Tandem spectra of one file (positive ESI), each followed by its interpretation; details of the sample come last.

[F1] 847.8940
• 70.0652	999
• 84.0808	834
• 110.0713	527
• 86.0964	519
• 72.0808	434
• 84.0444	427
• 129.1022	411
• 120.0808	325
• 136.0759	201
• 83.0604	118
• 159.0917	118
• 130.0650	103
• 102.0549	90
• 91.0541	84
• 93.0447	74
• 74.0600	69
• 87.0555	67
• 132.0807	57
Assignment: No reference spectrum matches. Formula: undetermined. Low-mass fragments fit 159.0917 C10H11N2+, 136.0759 C8H10NO+, 132.0807 C9H10N+, 130.0650 C9H8N+, 129.1022 C6H13N2O+, 120.0808 C8H10N+, 110.0713 C5H8N3+, 102.0549 C4H8NO2+, 93.0447 C5H5N2+, 91.0541 C7H7+, 87.0555 C3H7N2O+, 86.0964 C5H12N+, 84.0808 C5H10N+, 84.0444 C4H6NO+, 83.0604 C4H7N2+, 74.0600 C3H8NO+, 72.0808 C4H10N+, 70.0652 C4H8N+. Commonly read as 136.0759 (tyrosine immonium), 120.0808 (phenylalanine immonium), 110.0713 (histidine immonium), though other structures fit. RT = 6.0 min

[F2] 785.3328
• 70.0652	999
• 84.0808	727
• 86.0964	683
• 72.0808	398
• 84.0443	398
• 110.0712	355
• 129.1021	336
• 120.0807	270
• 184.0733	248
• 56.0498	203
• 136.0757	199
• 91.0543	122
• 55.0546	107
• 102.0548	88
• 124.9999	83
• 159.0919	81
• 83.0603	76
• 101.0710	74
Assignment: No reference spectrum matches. Formula: undetermined. Low-mass fragments fit 159.0919 C10H11N2+, 136.0757 C8H10NO+, 129.1021 C6H13N2O+, 120.0807 C8H10N+, 110.0712 C5H8N3+, 102.0548 C4H8NO2+, 101.0710 C4H9N2O+, 91.0543 C7H7+, 86.0964 C5H12N+, 84.0808 C5H10N+, 84.0443 C4H6NO+, 83.0603 C4H7N2+, 72.0808 C4H10N+, 70.0652 C4H8N+, 56.0498 C3H6N+, 55.0546 C4H7+. Commonly read as 136.0757 (tyrosine immonium), 120.0807 (phenylalanine immonium), 110.0712 (histidine immonium), though other structures fit. RT = 5.8 min

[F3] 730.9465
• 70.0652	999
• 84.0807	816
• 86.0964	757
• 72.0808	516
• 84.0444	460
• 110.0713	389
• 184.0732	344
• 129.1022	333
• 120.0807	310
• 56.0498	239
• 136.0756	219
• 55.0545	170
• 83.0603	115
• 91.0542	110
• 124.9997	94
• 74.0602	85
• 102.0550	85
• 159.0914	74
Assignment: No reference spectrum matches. Formula: undetermined. Low-mass fragments fit 159.0914 C10H11N2+, 136.0756 C8H10NO+, 129.1022 C6H13N2O+, 120.0807 C8H10N+, 110.0713 C5H8N3+, 102.0550 C4H8NO2+, 91.0542 C7H7+, 86.0964 C5H12N+, 84.0807 C5H10N+, 84.0444 C4H6NO+, 83.0603 C4H7N2+, 74.0602 C3H8NO+, 72.0808 C4H10N+, 70.0652 C4H8N+, 56.0498 C3H6N+, 55.0545 C4H7+. Commonly read as 136.0756 (tyrosine immonium), 120.0807 (phenylalanine immonium), 110.0713 (histidine immonium), though other structures fit. RT = 5.9 min

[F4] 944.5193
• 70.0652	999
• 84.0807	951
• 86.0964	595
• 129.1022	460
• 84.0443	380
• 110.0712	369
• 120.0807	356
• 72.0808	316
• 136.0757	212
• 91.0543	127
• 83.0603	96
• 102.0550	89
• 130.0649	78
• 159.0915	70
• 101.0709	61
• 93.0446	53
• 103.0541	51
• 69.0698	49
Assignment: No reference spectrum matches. Formula: undetermined. Low-mass fragments fit 159.0915 C10H11N2+, 136.0757 C8H10NO+, 130.0649 C9H8N+, 129.1022 C6H13N2O+, 120.0807 C8H10N+, 110.0712 C5H8N3+, 103.0541 C8H7+, 102.0550 C4H8NO2+, 101.0709 C4H9N2O+, 93.0446 C5H5N2+, 91.0543 C7H7+, 86.0964 C5H12N+, 84.0807 C5H10N+, 84.0443 C4H6NO+, 83.0603 C4H7N2+, 72.0808 C4H10N+, 70.0652 C4H8N+. Commonly read as 136.0757 (tyrosine immonium), 120.0807 (phenylalanine immonium), 110.0712 (histidine immonium), though other structures fit. RT = 5.9 min

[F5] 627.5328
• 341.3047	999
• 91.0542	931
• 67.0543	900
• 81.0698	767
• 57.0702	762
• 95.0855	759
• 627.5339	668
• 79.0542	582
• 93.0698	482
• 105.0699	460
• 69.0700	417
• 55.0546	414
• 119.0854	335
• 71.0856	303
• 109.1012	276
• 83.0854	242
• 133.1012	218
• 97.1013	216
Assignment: Tentative composition C41H71O4+. Confidence 0.51. RT = 3.5 min.
Fragment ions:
55.0546 = C4H7+
57.0702 = C4H9+
67.0543 = C5H7+
69.0700 = C5H9+
71.0856 = C5H11+
79.0542 = C6H7+
81.0698 = C6H9+
83.0854 = C6H11+
91.0542 = C7H7+
93.0698 = C7H9+
95.0855 = C7H11+
97.1013 = C7H13+
105.0699 = C8H9+
109.1012 = C8H13+
119.0854 = C9H11+
133.1012 = C10H13+
341.3047 = C21H41O3+
627.5339 = precursor

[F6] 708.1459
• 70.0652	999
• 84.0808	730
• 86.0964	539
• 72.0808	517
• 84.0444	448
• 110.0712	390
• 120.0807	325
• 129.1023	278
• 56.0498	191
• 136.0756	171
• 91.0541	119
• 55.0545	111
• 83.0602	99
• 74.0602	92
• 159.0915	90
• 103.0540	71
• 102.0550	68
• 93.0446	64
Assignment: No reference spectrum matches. Formula: undetermined. Low-mass fragments fit 159.0915 C10H11N2+, 136.0756 C8H10NO+, 129.1023 C6H13N2O+, 120.0807 C8H10N+, 110.0712 C5H8N3+, 103.0540 C8H7+, 102.0550 C4H8NO2+, 93.0446 C5H5N2+, 91.0541 C7H7+, 86.0964 C5H12N+, 84.0808 C5H10N+, 84.0444 C4H6NO+, 83.0602 C4H7N2+, 74.0602 C3H8NO+, 72.0808 C4H10N+, 70.0652 C4H8N+, 56.0498 C3H6N+, 55.0545 C4H7+. Commonly read as 136.0756 (tyrosine immonium), 120.0807 (phenylalanine immonium), 110.0712 (histidine immonium), though other structures fit. RT = 6.0 min

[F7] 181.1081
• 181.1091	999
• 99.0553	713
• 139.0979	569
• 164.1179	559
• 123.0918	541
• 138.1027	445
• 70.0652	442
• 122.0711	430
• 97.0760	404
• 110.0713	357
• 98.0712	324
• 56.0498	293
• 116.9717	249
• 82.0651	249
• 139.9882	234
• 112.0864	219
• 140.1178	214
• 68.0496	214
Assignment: C8H13N4O+; most likely C8H12N4O as [M+H]+. No structure assigned. Confidence 0.80. RT = 5.0 min.
Fragment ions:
56.0498 = C3H6N+
68.0496 = C4H6N+
70.0652 = C4H8N+
82.0651 = C5H8N+
97.0760 = C5H9N2+
98.0712 = C4H8N3+
99.0553 = C4H7N2O+
110.0713 = C5H8N3+
112.0864 = C5H10N3+
122.0711 = C6H8N3+
123.0918 = C7H11N2+
138.1027 = C7H12N3+
139.0979 = C6H11N4+
181.1091 = precursor

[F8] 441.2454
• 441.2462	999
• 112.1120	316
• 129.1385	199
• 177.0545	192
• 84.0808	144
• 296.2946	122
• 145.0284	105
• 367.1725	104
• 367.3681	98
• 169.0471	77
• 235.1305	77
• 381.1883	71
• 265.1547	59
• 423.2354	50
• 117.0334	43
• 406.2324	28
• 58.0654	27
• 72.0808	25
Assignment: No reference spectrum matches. Formula: undetermined. Mass differences fit H2O to 423.2354. Low-mass fragments fit 129.1385 C7H17N2+, 112.1120 C7H14N+, 84.0808 C5H10N+, 72.0808 C4H10N+, 58.0654 C3H8N+. Commonly read as 84.0808 (lysine or pipecolate immonium), though other structures fit. RT = 2.6 min

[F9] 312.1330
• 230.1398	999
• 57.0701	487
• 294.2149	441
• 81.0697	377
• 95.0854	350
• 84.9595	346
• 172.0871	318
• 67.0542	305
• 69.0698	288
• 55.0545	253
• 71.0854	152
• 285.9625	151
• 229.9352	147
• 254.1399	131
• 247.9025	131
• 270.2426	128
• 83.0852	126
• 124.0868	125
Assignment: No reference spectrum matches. Formula: undetermined. Low-mass fragments fit 172.0871 C10H10N3+, 124.0868 C6H10N3+, 95.0854 C7H11+, 83.0852 C6H11+, 81.0697 C6H9+, 71.0854 C5H11+, 69.0698 C5H9+, 67.0542 C5H7+, 57.0701 C4H9+, 55.0545 C4H7+. RT = 5.7 min

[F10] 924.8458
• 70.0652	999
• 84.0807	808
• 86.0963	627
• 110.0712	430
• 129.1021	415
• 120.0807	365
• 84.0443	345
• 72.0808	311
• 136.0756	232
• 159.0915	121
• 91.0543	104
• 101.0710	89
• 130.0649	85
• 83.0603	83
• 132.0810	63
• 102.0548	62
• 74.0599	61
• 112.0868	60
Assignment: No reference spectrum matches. Formula: undetermined. Low-mass fragments fit 159.0915 C10H11N2+, 136.0756 C8H10NO+, 132.0810 C9H10N+, 130.0649 C9H8N+, 129.1021 C6H13N2O+, 120.0807 C8H10N+, 112.0868 C5H10N3+, 110.0712 C5H8N3+, 102.0548 C4H8NO2+, 101.0710 C4H9N2O+, 91.0543 C7H7+, 86.0963 C5H12N+, 84.0807 C5H10N+, 84.0443 C4H6NO+, 83.0603 C4H7N2+, 74.0599 C3H8NO+, 72.0808 C4H10N+, 70.0652 C4H8N+. Commonly read as 136.0756 (tyrosine immonium), 120.0807 (phenylalanine immonium), 110.0712 (histidine immonium), though other structures fit. RT = 5.9 min

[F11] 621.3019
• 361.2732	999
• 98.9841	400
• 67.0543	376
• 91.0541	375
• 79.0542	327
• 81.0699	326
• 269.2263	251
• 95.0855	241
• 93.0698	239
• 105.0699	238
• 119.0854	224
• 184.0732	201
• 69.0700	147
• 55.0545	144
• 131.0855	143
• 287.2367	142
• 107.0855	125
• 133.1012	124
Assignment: A weak lead: LPI 20:4, C29H49O12P, [M+H]+. Confidence 0.55. RT = 3.1 min.
Fragment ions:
55.0545 = C4H7+
67.0543 = C5H7+
69.0700 = C5H9+
79.0542 = C6H7+
81.0699 = C6H9+
91.0541 = C7H7+
93.0698 = C7H9+
95.0855 = C7H11+
98.9841 = H4O4P+
105.0699 = C8H9+
107.0855 = C8H11+
119.0854 = C9H11+
131.0855 = C10H11+
133.1012 = C10H13+
184.0732 = C9H12O4+•
269.2263 = C20H29+
287.2367 = C20H31O+
361.2732 = C23H37O3+

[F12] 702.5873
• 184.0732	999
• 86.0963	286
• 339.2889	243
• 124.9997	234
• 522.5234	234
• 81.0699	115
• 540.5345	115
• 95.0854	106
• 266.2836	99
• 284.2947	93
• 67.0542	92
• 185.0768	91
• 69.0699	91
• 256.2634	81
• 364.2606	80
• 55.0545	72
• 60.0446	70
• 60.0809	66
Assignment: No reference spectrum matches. Formula: undetermined. Mass differences fit C6H10O5 to 540.5345, C6H12O6 to 522.5234. Low-mass fragments fit 95.0854 C7H11+, 86.0963 C5H12N+, 81.0699 C6H9+, 69.0699 C5H9+, 67.0542 C5H7+, 60.0809 C3H10N+, 60.0446 C2H6NO+, 55.0545 C4H7+. RT = 3.8 min

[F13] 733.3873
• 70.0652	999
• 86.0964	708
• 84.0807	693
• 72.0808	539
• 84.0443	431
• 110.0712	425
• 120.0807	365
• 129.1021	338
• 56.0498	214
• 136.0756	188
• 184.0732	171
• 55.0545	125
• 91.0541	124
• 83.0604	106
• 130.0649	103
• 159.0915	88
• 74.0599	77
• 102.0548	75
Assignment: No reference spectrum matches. Formula: undetermined. Low-mass fragments fit 159.0915 C10H11N2+, 136.0756 C8H10NO+, 130.0649 C9H8N+, 129.1021 C6H13N2O+, 120.0807 C8H10N+, 110.0712 C5H8N3+, 102.0548 C4H8NO2+, 91.0541 C7H7+, 86.0964 C5H12N+, 84.0807 C5H10N+, 84.0443 C4H6NO+, 83.0604 C4H7N2+, 74.0599 C3H8NO+, 72.0808 C4H10N+, 70.0652 C4H8N+, 56.0498 C3H6N+, 55.0545 C4H7+. Commonly read as 136.0756 (tyrosine immonium), 120.0807 (phenylalanine immonium), 110.0712 (histidine immonium), though other structures fit. RT = 5.9 min

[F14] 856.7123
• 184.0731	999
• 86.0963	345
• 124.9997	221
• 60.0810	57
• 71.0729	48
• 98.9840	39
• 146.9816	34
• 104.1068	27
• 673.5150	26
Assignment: C50H99NO7P+; most likely C50H98NO7P as [M+H]+. No structure assigned. Class: Glycerophospholipids. Confidence 0.85. RT = 3.4 min.
Fragment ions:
60.0810 = C3H10N+
86.0963 = C5H12N+
124.9997 = C2H6O4P+
184.0731 = C5H15NO4P+

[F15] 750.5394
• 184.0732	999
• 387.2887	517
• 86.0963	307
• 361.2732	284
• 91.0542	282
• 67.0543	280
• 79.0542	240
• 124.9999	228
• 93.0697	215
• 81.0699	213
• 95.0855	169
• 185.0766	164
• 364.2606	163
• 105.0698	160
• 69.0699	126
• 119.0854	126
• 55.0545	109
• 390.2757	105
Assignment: Tentative composition C41H78NNaO7P+. Class: Glycerophospholipids. Another ion of the same compound would help confirm this. Confidence 0.89. RT = 3.5 min.
Fragment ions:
55.0545 = C4H7+
67.0543 = C5H7+
69.0699 = C5H9+
79.0542 = C6H7+
81.0699 = C6H9+
86.0963 = C5H12N+
91.0542 = C7H7+
93.0697 = C7H9+
95.0855 = C7H11+
105.0698 = C8H9+
119.0854 = C9H11+
361.2732 = C23H37O3+
387.2887 = C25H39O3+

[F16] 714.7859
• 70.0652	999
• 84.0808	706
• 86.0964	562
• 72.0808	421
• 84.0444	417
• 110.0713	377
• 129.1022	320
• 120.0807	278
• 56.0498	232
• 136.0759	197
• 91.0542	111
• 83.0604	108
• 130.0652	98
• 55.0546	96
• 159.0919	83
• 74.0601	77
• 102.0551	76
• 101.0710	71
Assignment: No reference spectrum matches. Tentative formulas, best first: C50H100N+ (score 0.34, explains 55%). Low-mass fragments fit 159.0919 C10H11N2+, 136.0759 C8H10NO+, 130.0652 C9H8N+, 129.1022 C6H13N2O+, 120.0807 C8H10N+, 110.0713 C5H8N3+, 102.0551 C4H8NO2+, 101.0710 C4H9N2O+, 91.0542 C7H7+, 86.0964 C5H12N+, 84.0808 C5H10N+, 84.0444 C4H6NO+, 83.0604 C4H7N2+, 74.0601 C3H8NO+, 72.0808 C4H10N+, 70.0652 C4H8N+, 56.0498 C3H6N+, 55.0546 C4H7+. Commonly read as 136.0759 (tyrosine immonium), 120.0807 (phenylalanine immonium), 110.0713 (histidine immonium), though other structures fit. RT = 6.0 min

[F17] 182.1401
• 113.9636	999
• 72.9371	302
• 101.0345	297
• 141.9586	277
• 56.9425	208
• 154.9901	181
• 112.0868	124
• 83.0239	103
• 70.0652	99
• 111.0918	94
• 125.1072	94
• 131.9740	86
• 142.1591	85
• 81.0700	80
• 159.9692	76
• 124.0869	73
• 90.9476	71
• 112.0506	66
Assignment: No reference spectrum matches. Formula: undetermined. Low-mass fragments fit 125.1072 C7H13N2+, 124.0869 C6H10N3+, 112.0868 C5H10N3+, 111.0918 C6H11N2+. RT = 4.5 min

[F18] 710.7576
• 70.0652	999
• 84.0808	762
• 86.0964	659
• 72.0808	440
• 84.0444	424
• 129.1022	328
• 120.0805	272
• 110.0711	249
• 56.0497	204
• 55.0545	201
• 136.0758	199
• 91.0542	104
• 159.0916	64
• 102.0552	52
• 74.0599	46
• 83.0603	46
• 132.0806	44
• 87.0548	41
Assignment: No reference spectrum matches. Formula: undetermined. Low-mass fragments fit 159.0916 C10H11N2+, 136.0758 C8H10NO+, 129.1022 C6H13N2O+, 120.0805 C8H10N+, 110.0711 C5H8N3+, 102.0552 C4H8NO2+, 91.0542 C7H7+, 86.0964 C5H12N+, 84.0808 C5H10N+, 84.0444 C4H6NO+, 72.0808 C4H10N+, 70.0652 C4H8N+, 56.0497 C3H6N+, 55.0545 C4H7+. Commonly read as 136.0758 (tyrosine immonium), 120.0805 (phenylalanine immonium), 110.0711 (histidine immonium), though other structures fit. RT = 5.8 min

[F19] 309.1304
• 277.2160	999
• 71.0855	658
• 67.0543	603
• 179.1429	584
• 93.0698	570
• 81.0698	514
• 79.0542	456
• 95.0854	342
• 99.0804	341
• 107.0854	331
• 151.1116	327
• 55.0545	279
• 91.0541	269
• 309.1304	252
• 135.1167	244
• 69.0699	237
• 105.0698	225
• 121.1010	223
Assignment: Tentative composition C14H22NaO6+. Another ion of the same compound would help confirm this. Confidence 0.80. RT = 3.2 min.
Fragment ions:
55.0545 = C4H7+
67.0543 = C5H7+
69.0699 = C5H9+
71.0855 = C5H11+
79.0542 = C6H7+
81.0698 = C6H9+
91.0541 = C7H7+
93.0698 = C7H9+
95.0854 = C7H11+
99.0804 = C6H11O+
105.0698 = C8H9+
107.0854 = C8H11+
121.1010 = C9H13+
135.1167 = C10H15+
151.1116 = C10H15O+
179.1429 = C12H19O+
309.1304 = precursor

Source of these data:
Instrument: Q Exactive
Preparation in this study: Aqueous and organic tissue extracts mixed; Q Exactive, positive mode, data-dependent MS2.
Run type: pooled QC
Method: Q Exactive, positive mode, ddMS2
Data set: Mice GIMap Oesophagus Positive
Accession: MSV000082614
